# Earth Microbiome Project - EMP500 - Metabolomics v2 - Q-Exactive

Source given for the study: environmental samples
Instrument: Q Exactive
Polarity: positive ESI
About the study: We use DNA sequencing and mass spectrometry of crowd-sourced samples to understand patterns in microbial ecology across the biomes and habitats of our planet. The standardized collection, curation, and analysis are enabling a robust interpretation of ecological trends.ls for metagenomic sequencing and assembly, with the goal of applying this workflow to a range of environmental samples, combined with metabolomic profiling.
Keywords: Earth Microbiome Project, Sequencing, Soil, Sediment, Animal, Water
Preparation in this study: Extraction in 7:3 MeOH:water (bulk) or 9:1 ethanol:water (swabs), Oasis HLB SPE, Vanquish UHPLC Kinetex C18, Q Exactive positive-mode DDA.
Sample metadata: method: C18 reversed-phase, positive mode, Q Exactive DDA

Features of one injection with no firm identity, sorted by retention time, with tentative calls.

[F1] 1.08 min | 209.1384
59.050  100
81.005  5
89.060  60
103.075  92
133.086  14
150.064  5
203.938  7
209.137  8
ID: [M+H]+ of C9H20O5, probably COCCOCCOCCOCCO. Class: Organooxygen compounds.
Fragment ions: m/z 59.050 C3H7O+; m/z 89.060 C4H9O2+; m/z 103.075 C5H11O2+ (*CCOCCOC); m/z 133.086 C6H13O3+; m/z 209.137 precursor
Candidates for C9H20O5 [M+H]+, with the chance of each: COCCOCCOCCOCCO (0.82); other (0.18)

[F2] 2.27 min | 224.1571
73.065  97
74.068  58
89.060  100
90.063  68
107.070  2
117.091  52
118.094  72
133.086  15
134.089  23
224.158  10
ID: [M+H]+ of C10H22O5, probably 3,6,9,12-Tetraoxatetradecan-1-ol, CCOCCOCCOCCOCCO. Class: Organooxygen compounds. What was isolated is the M+1 isotope of that ion.

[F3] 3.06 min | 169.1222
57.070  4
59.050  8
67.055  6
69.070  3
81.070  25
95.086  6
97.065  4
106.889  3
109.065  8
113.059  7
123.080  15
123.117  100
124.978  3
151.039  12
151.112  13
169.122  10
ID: Likely formula C10H16O2 ([M+H]+, ion C10H17O2+).
Fragment ions: m/z 59.050 C3H7O+; m/z 67.055 C5H7+; m/z 81.070 C6H9+; m/z 95.086 C7H11+; m/z 109.065 C7H9O+; m/z 113.059 C6H9O2+; m/z 123.080 C8H11O+; m/z 123.117 C9H15+; m/z 151.112 C10H15O+; m/z 169.122 precursor
Candidates for C10H16O2 [M+H]+, with the chance of each: Chrysanthemic acid, CC(C)=CC1C(C(=O)O)C1(C)C (0.05); CC1COC(=O)C2C(C)CCC12 (0.05); other (0.90)
